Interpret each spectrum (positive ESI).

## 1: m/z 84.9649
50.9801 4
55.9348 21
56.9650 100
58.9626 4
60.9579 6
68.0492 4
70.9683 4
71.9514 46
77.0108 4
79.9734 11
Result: Reads as inorganic or metal-containing ion. Estimated probability 0.80. Observed at 6.4 min.

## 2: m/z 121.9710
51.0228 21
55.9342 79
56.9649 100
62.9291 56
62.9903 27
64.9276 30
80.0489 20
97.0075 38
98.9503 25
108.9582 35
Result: Reads as inorganic or metal-containing ion. Estimated probability 0.80. Observed at 6.5 min.

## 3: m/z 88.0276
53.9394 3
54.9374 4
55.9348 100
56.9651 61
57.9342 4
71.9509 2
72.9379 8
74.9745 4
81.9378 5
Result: Reads as inorganic or metal-containing ion. Estimated probability 0.80. Observed at 6.6 min.

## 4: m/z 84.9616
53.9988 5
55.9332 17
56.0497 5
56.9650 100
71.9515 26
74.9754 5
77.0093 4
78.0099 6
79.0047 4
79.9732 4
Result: Reads as inorganic or metal-containing ion. Estimated probability 0.80. Observed at 6.7 min.

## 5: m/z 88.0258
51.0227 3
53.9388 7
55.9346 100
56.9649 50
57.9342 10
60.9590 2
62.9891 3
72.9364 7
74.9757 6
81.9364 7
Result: Reads as inorganic or metal-containing ion. Estimated probability 0.80. Observed at 6.7 min.

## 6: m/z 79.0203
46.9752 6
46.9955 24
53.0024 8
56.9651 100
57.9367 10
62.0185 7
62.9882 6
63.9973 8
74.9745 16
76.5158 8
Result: Ion formula probably C2H7OS+. Much of the strong signal is not assigned to this ion. Observed at 6.8 min.

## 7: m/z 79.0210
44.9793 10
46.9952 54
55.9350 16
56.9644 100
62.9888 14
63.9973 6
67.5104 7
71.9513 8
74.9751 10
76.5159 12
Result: Ion C2H7OS+, likely [M+H]+ of C2H6OS; structure open. Much of the strong signal is not assigned to this ion. Observed at 7.0 min.

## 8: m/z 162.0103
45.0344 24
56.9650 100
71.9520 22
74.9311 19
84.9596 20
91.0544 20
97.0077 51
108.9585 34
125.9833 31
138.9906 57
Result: Reads as inorganic or metal-containing ion. Estimated probability 0.80. Observed at 7.0 min.

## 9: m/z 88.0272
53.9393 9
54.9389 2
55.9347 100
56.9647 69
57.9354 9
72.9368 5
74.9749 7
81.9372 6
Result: Reads as inorganic or metal-containing ion. Estimated probability 0.80. Observed at 7.0 min.

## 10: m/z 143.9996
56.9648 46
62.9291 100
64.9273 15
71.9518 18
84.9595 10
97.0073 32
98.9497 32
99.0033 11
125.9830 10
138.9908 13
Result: Reads as inorganic or metal-containing ion. Estimated probability 0.80. Observed at 7.2 min.

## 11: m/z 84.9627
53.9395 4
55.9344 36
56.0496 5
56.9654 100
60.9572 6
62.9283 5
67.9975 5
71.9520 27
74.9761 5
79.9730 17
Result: Reads as inorganic or metal-containing ion. Estimated probability 0.80. Observed at 7.2 min.

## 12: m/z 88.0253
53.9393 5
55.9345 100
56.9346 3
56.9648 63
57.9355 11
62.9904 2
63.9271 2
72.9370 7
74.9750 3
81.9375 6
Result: Reads as inorganic or metal-containing ion. Estimated probability 0.80. Observed at 7.6 min.

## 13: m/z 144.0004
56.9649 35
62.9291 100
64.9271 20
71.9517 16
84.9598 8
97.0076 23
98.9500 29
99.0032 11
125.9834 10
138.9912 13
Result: Reads as inorganic or metal-containing ion. Estimated probability 0.80. Observed at 7.6 min.

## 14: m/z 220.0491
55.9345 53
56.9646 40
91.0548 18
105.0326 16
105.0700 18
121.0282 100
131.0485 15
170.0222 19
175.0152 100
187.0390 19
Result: Reads as calcium adduct ion (CaC7H13N2O2Na+). Estimated probability 0.56. Observed at 8.2 min.

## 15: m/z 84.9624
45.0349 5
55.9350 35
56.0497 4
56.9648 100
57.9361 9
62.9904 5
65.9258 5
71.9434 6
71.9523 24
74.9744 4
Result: Reads as inorganic or metal-containing ion. Estimated probability 0.80. Observed at 8.5 min.

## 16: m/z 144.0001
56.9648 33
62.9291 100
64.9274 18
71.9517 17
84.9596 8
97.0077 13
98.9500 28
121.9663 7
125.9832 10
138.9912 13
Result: Reads as inorganic or metal-containing ion. Estimated probability 0.80. Observed at 8.7 min.

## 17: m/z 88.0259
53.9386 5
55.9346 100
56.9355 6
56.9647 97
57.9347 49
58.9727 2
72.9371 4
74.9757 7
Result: Reads as inorganic or metal-containing ion. Estimated probability 0.80. Observed at 8.7 min.

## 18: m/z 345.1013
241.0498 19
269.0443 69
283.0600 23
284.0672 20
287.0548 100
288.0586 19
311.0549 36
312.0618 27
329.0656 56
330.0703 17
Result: Ion C18H17O7+, likely [M+H]+ of C18H16O7; structure open. Estimated probability 0.76. Observed at 8.9 min.
Peak assignments: 329.0656 = C17H13O7+ | 311.0549 = C17H11O6+ | 287.0548 = C15H11O6+ | 283.0600 = C16H11O5+ | 269.0443 = C15H9O5+ | 241.0498 = C14H9O4+

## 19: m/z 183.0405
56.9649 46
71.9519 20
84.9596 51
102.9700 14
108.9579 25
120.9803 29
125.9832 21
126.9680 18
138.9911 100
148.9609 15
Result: Reads as calcium adduct ion (CaC4H12N2O2Na+). Estimated probability 0.86. Observed at 9.2 min.

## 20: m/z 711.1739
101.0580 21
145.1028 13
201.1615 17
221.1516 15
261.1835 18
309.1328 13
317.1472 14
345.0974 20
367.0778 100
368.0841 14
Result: Likely Pachypodol, COc1cc(O)c2c(=O)c(OC)c(-c3ccc(O)c(OC)c3)oc2c1 or a close isomer (C18H16O7, [2M+Na]+). Class: Flavonoids. Another ion of the same compound would help confirm this. Estimated probability 0.81. Observed at 9.6 min.
Peak assignments: 145.1028 = C11H13+

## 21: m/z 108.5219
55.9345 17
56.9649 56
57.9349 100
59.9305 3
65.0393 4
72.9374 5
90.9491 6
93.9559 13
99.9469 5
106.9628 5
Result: Reads as inorganic or metal-containing ion. Estimated probability 0.80. Observed at 9.7 min.

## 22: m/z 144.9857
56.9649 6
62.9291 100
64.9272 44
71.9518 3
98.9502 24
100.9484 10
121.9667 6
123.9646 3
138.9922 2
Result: Reads as inorganic or metal-containing ion. Estimated probability 0.80. Observed at 10.4 min.

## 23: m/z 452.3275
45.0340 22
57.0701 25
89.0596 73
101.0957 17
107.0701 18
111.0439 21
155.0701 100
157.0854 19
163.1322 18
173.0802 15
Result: Tentatively Bis[2-(2-butoxyethoxy)ethyl] hexandioate, CCCCOCCOCCOC(=O)CCCCC(=O)OCCOCCOCCCC (C22H42O8, [M+NH4]+). Estimated probability 0.69. Observed at 10.9 min.
Chance of each structure for C22H42O8 [M+NH4]+: Bis[2-(2-butoxyethoxy)ethyl] hexandioate, CCCCOCCOCCOC(=O)CCCCC(=O)OCCOCCOCCCC (0.69) | bis[2-(2-butoxyethoxy)ethyl] 2-propylpropanedioate, CCCCOCCOCCOC(=O)C(CCC)C(=O)OCCOCCOCCCC (0.03) | something else (0.28)
Peak assignments: 173.0802 = C8H13O4+ | 163.1322 = C8H19O3+ | 157.0854 = C8H13O3+ | 155.0701 = C8H11O3+ | 111.0439 = C6H7O2+ | 107.0701 = C4H11O3+ | 101.0957 = C6H13O+ | 89.0596 = C4H9O2+ | 57.0701 = C4H9+ | 45.0340 = C2H5O+

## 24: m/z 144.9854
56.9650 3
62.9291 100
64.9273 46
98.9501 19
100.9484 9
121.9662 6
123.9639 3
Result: Reads as inorganic or metal-containing ion. Estimated probability 0.80. Observed at 10.9 min.

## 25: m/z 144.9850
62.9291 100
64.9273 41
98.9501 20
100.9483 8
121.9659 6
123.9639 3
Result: Reads as inorganic or metal-containing ion. Estimated probability 0.80. Observed at 11.3 min.

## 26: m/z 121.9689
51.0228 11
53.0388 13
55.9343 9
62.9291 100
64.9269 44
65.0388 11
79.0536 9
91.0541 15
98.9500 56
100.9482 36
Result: Reads as inorganic or metal-containing ion. Estimated probability 0.80. Observed at 11.6 min.

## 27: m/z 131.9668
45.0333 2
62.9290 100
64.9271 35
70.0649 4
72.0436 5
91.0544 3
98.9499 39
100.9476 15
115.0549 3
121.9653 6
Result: Reads as inorganic or metal-containing ion. Estimated probability 0.80. Observed at 12.2 min.

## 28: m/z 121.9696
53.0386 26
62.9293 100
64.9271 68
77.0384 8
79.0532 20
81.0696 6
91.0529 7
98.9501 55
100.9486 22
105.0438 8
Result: Reads as inorganic or metal-containing ion. Estimated probability 0.80. Observed at 12.3 min.

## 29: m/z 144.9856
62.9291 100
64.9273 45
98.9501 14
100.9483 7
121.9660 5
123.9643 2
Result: Reads as inorganic or metal-containing ion. Estimated probability 0.80. Observed at 12.3 min.

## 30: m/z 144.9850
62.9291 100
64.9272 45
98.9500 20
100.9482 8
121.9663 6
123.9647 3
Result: Reads as inorganic or metal-containing ion. Estimated probability 0.80. Observed at 12.8 min.

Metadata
Organism or sample type: Psiadia dentata
Preparation in this study: Leaves dried, ASE extraction with ethyl acetate, fractionated into isohexane and methanol fractions; UHPLC-DAD-ESI-QTOF-MS/MS, positive mode, MS2 at 20 and 40 eV collision energy.
Method: MS/MS collision energy 40 eV, positive mode
Material: leaves
Data set: LC-MS/MS analysis of Psiadia dentata from Reunion Island
